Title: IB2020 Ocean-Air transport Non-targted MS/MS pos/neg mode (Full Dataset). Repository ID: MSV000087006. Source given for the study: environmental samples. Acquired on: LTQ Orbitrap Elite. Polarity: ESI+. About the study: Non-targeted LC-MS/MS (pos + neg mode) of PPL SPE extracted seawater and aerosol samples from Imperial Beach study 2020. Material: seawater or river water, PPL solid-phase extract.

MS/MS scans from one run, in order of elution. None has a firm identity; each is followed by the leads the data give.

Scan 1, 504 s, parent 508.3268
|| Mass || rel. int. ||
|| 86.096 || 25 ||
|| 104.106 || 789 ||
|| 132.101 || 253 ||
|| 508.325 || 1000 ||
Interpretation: Likely CCC=CCC=CCC=CCC=CCC=CCC(=O)OCC(O)COC(OCC[N+](C)(C)C)C(=O)[O-] or a close isomer (C28H45NO7, [M+H]+). Confidence 0.71.
Structure candidates for C28H45NO7 [M+H]+, most likely first: 0.71 CCC=CCC=CCC=CCC=CCC=CCC(=O)OCC(O)COC(OCC[N+](C)(C)C)C(=O)[O-]; 0.29 not listed
Peak formulas, by exact mass: 104.106 = C5H14NO+; 132.101 = C6H14NO2+; 508.325 = precursor

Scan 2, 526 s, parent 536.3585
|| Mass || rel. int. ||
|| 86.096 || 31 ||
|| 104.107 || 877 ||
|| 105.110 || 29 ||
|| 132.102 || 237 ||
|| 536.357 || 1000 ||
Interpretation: Tentatively LDGCC 20:5, CCC=CCC=CCC=CCC=CCC=CCCCC(=O)OCC(O)COC(OCC[N+](C)(C)C)C(=O)[O-] or a related isomer (C30H49NO7, [M+H]+). This scan alone may not settle the call. Confidence 0.52.
Peak formulas, by exact mass: 104.107 = C5H14NO+; 132.102 = C6H14NO2+; 536.357 = precursor

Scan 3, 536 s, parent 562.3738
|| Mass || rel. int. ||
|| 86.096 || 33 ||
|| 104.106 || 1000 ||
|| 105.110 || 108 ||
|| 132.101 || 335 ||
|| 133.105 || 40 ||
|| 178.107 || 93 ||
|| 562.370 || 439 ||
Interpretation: Likely LDGCC 22:6, CCC=CCC=CCC=CCC=CCC=CCC=CCCC(=O)OCC(O)COC(OCC[N+](C)(C)C)C(=O)[O-] or a close isomer (C32H51NO7, [M+H]+). Confidence 0.80.
Structure candidates for C32H51NO7 [M+H]+, most likely first: 0.80 LDGCC 22:6, CCC=CCC=CCC=CCC=CCC=CCC=CCCC(=O)OCC(O)COC(OCC[N+](C)(C)C)C(=O)[O-]; 0.20 not listed
Peak formulas, by exact mass: 104.106 = C5H14NO+; 132.101 = C6H14NO2+; 178.107 = C7H16NO4+; 562.370 = precursor

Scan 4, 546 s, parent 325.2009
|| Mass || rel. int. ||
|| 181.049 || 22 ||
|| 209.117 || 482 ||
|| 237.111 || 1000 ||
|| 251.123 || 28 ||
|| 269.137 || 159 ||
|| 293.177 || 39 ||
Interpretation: Tentative composition C18H29O5+. This scan alone may not settle the call. Confidence 0.75.
Structure candidates for C18H28O5 [M+H]+, most likely first: 0.09 CC(=O)OCC12C(OC(C)=O)CCC(C)(C)C1CCCC21CO1; 0.05 Hymeglusin, CC(=CC(=O)O)C=C(C)CC(C)CCCCC1OC(=O)C1CO; 0.86 not listed
Peak formulas, by exact mass: 209.117 = C12H17O3+; 237.111 = C13H17O4+ loss of C5H12O; 269.137 = C14H21O5+ loss of C4H8

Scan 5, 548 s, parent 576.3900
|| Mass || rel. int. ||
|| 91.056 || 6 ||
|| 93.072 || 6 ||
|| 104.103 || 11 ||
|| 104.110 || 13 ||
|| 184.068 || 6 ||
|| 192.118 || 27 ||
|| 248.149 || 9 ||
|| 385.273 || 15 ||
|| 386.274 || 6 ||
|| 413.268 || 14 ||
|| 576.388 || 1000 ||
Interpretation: Tentative composition C33H54NO7+. This scan alone may not settle the call.

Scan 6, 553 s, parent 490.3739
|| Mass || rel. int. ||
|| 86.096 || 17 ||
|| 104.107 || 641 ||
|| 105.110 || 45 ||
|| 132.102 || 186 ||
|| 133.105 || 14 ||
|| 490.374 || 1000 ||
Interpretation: Likely LDGCC 16:0, CCCCCCCCCCCCCCCC(=O)OCC(O)COC(OCC[N+](C)(C)C)C(=O)[O-] or a close isomer (C26H51NO7, [M+H]+). Confidence 0.84.
Structure candidates for C26H51NO7 [M+H]+, most likely first: 0.84 LDGCC 16:0, CCCCCCCCCCCCCCCC(=O)OCC(O)COC(OCC[N+](C)(C)C)C(=O)[O-]; 0.16 not listed
Peak formulas, by exact mass: 104.107 = C5H14NO+; 132.102 = C6H14NO2+; 490.374 = precursor

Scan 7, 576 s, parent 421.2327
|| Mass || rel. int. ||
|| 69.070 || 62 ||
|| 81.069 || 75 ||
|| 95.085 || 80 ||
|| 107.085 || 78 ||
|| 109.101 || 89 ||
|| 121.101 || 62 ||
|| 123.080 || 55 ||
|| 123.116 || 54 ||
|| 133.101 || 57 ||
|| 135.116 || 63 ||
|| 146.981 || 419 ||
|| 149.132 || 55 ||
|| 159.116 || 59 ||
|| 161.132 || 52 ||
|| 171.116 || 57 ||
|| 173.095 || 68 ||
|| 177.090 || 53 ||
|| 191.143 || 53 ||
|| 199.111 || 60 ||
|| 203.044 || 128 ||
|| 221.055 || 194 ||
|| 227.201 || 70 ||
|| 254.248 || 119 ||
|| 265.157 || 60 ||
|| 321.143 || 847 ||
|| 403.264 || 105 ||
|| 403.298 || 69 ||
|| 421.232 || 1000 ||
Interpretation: Likely Tri(butoxyethyl)phosphate, CCCCOCCOP(=O)(OCCOCCCC)OCCOCCCC (C18H39O7P, [M+Na]+). Confidence 0.77.
Structure candidates for C18H39O7P [M+Na]+, most likely first: 0.77 Tri(butoxyethyl)phosphate, CCCCOCCOP(=O)(OCCOCCCC)OCCOCCCC; 0.04 tris[2-(2-methylpropoxy)ethyl] phosphate, CC(C)COCCOP(=O)(OCCOCC(C)C)OCCOCC(C)C; 0.04 tris(6-hydroxyhexyl) phosphate, O=P(OCCCCCCO)(OCCCCCCO)OCCCCCCO; 0.15 not listed
Peak formulas, by exact mass: 69.070 = C5H9+; 81.069 = C6H9+; 95.085 = C7H11+; 107.085 = C8H11+; 109.101 = C8H13+; 121.101 = C9H13+; 123.080 = C8H11O+; 123.116 = C9H15+; 133.101 = C10H13+; 135.116 = C10H15+; 146.981 = C2H5NaO4P+; 149.132 = C11H17+; 159.116 = C12H15+; 161.132 = C12H17+; 171.116 = C13H15+; 173.095 = C12H13O+; 177.090 = C11H13O2+; 191.143 = C13H19O+; 199.111 = C14H15O+; 203.044 = C6H13NaO4P+; 221.055 = C6H15NaO5P+; 321.143 = C12H27NaO6P+; 421.232 = precursor

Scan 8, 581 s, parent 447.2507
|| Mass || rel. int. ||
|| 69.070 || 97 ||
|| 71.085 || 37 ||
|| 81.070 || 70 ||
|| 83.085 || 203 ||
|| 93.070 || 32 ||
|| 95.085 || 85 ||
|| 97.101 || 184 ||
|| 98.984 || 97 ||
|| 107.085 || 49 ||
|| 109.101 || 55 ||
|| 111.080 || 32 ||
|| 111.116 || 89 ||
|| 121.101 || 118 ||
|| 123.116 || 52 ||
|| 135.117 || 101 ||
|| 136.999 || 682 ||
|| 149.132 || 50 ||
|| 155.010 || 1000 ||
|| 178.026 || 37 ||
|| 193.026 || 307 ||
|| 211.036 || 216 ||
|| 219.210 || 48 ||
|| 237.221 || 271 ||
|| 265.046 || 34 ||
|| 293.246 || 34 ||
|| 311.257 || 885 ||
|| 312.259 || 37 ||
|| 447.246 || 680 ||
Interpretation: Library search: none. Ranked ion formulas (unconfirmed): C22H40O7P+ 0.34. Small ions: 149.132 C11H17+, 135.117 C10H15+, 123.116 C9H15+, 121.101 C9H13+, 111.116 C8H15+, 109.101 C8H13+, 97.101 C7H13+, 95.085 C7H11+, 83.085 C6H11+, 81.070 C6H9+, 69.070 C5H9+.

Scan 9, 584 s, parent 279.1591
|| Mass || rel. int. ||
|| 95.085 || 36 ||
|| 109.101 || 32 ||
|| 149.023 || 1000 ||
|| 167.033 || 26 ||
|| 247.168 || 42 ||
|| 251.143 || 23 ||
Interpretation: Ion C16H23O4+, likely [M+H]+ of C16H22O4; structure open. Confidence 0.97.
Structure candidates for C16H22O4 [M+H]+, most likely first: 0.30 Dibutyl phthalate, CCCCOC(=O)c1ccccc1C(=O)OCCCC; 0.17 Diisobutyl phthalate, CC(C)COC(=O)c1ccccc1C(=O)OCC(C)C; 0.53 not listed
Peak formulas, by exact mass: 149.023 = C8H5O3+

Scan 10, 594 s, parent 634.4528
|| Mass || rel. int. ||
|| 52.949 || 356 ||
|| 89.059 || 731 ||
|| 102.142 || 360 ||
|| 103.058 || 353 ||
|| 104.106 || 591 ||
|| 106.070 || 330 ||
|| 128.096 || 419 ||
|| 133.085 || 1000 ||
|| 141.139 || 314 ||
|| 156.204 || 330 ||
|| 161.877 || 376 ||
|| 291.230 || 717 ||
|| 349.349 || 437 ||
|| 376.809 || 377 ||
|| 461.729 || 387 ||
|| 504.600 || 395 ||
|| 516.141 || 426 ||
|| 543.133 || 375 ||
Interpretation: Ion formula C33H64NO10+; adduct and structure open.

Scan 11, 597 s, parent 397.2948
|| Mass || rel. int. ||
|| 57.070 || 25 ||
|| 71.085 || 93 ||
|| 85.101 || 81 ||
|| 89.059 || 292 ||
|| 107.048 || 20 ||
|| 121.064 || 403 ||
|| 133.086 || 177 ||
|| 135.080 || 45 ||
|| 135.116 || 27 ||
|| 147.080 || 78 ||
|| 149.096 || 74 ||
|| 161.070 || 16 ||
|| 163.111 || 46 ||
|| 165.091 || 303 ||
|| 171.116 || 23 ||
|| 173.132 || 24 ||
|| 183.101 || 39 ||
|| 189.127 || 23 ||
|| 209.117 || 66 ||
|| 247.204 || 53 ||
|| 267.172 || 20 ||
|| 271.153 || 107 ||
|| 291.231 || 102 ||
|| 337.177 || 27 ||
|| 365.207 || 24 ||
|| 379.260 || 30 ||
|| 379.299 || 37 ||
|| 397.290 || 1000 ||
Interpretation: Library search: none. Ranked ion formulas (unconfirmed): C23H41O5+ 0.87. If right, neutral C23H40O5, [M+H]+. Assuming C23H41O5+: fragments: 291.231 C19H31O2+, 271.153 C14H23O5+, 247.204 C17H27O+, 209.117 C12H17O3+, 189.127 C13H17O+, 183.101 C10H15O3+, 173.132 C13H17+, 171.116 C13H15+, 165.091 C10H13O2+, 163.111 C11H15O+, 149.096 C10H13O+, 147.080 C10H11O+, 135.116 C10H15+, 135.080 C9H11O+, 121.064 C8H9O+, 107.048 C7H7O+, 85.101 C6H13+, 71.085 C5H11+, 57.070 C4H9+.

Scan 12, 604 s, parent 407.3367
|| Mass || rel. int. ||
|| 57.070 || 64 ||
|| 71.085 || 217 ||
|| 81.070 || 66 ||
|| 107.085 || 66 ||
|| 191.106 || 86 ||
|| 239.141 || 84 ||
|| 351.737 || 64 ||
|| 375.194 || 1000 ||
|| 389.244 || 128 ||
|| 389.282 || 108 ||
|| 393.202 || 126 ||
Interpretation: Ion formula C22H47O6+; adduct and structure open. This scan alone may not settle the call.

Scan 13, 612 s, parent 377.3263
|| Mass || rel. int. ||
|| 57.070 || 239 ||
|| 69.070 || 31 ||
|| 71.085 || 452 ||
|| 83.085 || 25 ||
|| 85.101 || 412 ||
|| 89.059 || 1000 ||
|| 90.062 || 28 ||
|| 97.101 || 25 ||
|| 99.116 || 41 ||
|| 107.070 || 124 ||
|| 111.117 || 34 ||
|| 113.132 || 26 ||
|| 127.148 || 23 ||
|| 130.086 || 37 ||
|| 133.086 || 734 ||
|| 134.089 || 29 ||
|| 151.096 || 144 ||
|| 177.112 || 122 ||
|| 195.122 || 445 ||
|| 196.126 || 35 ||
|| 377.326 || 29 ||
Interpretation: Tentatively 2-[2-[2-(2-tridecoxyethoxy)ethoxy]ethoxy]ethanol, CCCCCCCCCCCCCOCCOCCOCCOCCO or a related isomer (C21H44O5, [M+H]+). Confidence 0.58.
Structure candidates for C21H44O5 [M+H]+, most likely first: 0.58 2-[2-[2-(2-tridecoxyethoxy)ethoxy]ethoxy]ethanol, CCCCCCCCCCCCCOCCOCCOCCOCCO; 0.42 not listed
Peak formulas, by exact mass: 57.070 = C4H9+; 71.085 = C5H11+; 85.101 = C6H13+; 99.116 = C7H15+; 107.070 = C4H11O3+; 151.096 = C6H15O4+; 195.122 = C8H19O5+; 377.326 = precursor

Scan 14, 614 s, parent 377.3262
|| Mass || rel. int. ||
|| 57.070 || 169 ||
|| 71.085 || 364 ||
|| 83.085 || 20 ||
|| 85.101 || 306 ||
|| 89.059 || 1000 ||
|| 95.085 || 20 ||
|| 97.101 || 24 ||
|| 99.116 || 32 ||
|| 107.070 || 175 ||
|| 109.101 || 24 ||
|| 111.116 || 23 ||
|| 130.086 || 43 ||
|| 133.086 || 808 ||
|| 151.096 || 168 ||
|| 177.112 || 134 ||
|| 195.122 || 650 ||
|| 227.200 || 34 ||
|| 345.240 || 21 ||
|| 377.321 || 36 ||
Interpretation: Tentatively 2-[2-[2-(2-tridecoxyethoxy)ethoxy]ethoxy]ethanol, CCCCCCCCCCCCCOCCOCCOCCOCCO or a related isomer (C21H44O5, [M+H]+). Confidence 0.58.
Structure candidates for C21H44O5 [M+H]+, most likely first: 0.58 2-[2-[2-(2-tridecoxyethoxy)ethoxy]ethoxy]ethanol, CCCCCCCCCCCCCOCCOCCOCCOCCO; 0.42 not listed
Peak formulas, by exact mass: 57.070 = C4H9+; 71.085 = C5H11+; 85.101 = C6H13+; 107.070 = C4H11O3+; 151.096 = C6H15O4+; 195.122 = C8H19O5+; 377.321 = precursor

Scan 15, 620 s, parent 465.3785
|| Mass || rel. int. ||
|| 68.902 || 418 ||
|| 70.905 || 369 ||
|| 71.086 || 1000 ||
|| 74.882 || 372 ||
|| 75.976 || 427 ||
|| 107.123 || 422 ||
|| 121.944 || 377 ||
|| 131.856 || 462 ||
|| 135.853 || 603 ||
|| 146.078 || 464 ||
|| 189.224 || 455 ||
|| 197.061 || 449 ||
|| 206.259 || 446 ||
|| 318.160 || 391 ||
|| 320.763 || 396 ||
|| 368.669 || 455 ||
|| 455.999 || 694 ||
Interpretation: Tentative composition C25H53O7+. This scan alone may not settle the call.
